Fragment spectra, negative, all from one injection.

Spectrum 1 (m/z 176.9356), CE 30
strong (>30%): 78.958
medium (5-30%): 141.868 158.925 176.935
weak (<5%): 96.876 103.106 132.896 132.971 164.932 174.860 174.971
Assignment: Neutral losses: H2O to 158.925, H3PO4 to 78.958. No formula scored well. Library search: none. RT = 54 s

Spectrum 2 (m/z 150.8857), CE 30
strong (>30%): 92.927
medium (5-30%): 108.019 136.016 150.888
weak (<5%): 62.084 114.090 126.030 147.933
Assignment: Likely inorganic or metal-containing ion. This scan alone may not settle the call. Confidence 0.78. The spectrum may be mixed. RT = 56 s

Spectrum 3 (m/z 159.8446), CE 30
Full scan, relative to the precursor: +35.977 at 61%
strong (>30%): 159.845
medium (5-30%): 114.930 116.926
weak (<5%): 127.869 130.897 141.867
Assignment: Likely inorganic or metal-containing ion. Confidence 0.80. RT = 54 s

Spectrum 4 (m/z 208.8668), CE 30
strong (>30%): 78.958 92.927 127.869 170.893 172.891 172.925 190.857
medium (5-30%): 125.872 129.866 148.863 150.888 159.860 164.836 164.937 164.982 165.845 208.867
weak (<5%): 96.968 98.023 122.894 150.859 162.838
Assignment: Likely inorganic or metal-containing ion. Confidence 0.80. RT = 57 s

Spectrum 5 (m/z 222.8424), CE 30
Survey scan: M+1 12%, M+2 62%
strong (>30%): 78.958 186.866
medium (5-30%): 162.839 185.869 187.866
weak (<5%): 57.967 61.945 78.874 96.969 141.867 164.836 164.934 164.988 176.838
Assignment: Likely inorganic or metal-containing ion. Confidence 0.80. RT = 56 s

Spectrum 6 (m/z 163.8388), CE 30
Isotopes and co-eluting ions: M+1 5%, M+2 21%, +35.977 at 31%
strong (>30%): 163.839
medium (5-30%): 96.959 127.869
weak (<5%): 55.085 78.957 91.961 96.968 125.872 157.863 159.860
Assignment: Likely inorganic or metal-containing ion. Confidence 0.80. RT = 56 s

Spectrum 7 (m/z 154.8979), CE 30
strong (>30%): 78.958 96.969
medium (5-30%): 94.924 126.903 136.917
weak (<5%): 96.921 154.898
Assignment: Likely inorganic or metal-containing ion. Confidence 0.80. The spectrum may be mixed. RT = 55 s

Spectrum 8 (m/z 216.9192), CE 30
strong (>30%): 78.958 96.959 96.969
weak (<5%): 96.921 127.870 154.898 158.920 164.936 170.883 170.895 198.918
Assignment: Likely inorganic or metal-containing ion. Confidence 0.80. The spectrum may be mixed. RT = 59 s

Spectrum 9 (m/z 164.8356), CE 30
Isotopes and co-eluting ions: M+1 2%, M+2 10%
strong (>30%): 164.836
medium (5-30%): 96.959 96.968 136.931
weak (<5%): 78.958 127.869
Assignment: Likely inorganic or metal-containing ion. Confidence 0.80. RT = 58 s

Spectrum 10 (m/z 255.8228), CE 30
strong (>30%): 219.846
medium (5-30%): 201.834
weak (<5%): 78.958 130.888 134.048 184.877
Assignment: Likely inorganic or metal-containing ion. Confidence 0.80. RT = 59 s

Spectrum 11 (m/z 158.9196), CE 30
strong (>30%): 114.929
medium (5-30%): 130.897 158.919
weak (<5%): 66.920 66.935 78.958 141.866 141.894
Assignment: Likely inorganic or metal-containing ion. Confidence 0.65. The spectrum may be mixed. RT = 55 s

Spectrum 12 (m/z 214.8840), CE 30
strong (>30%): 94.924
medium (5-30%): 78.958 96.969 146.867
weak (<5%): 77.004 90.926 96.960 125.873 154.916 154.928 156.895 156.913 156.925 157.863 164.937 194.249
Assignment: Likely inorganic or metal-containing ion. Confidence 0.80. The spectrum may be mixed. RT = 55 s

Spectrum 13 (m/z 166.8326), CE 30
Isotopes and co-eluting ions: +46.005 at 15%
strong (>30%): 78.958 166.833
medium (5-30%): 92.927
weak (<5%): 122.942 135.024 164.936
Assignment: Likely inorganic or metal-containing ion. This scan alone may not settle the call. Confidence 0.78. RT = 57 s

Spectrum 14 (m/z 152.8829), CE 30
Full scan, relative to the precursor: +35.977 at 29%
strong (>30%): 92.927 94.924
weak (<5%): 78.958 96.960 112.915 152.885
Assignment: Likely inorganic or metal-containing ion. This scan alone may not settle the call. Confidence 0.78. RT = 56 s

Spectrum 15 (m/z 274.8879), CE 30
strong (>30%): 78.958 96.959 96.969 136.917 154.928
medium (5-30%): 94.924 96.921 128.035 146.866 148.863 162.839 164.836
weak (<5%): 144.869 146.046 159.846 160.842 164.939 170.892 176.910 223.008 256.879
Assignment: Likely inorganic or metal-containing ion. Confidence 0.80. RT = 56 s

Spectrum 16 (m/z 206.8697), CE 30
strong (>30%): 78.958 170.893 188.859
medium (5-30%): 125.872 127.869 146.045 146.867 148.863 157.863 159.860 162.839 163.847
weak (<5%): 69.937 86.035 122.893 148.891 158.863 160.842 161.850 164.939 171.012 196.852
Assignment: Likely inorganic or metal-containing ion. Confidence 0.80. RT = 55 s

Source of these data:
Sample origin: Homo sapiens
Mass spectrometer: Thermo Q Exactive Orbitrap
Time: 24 h
Method: negative mode, reversed phase
Strain: 5637 bladder cancer cell line
Material: cultured cells
This injection: treatment: Hypoxia plus glucose restriction; sample source: T24 cells
Study: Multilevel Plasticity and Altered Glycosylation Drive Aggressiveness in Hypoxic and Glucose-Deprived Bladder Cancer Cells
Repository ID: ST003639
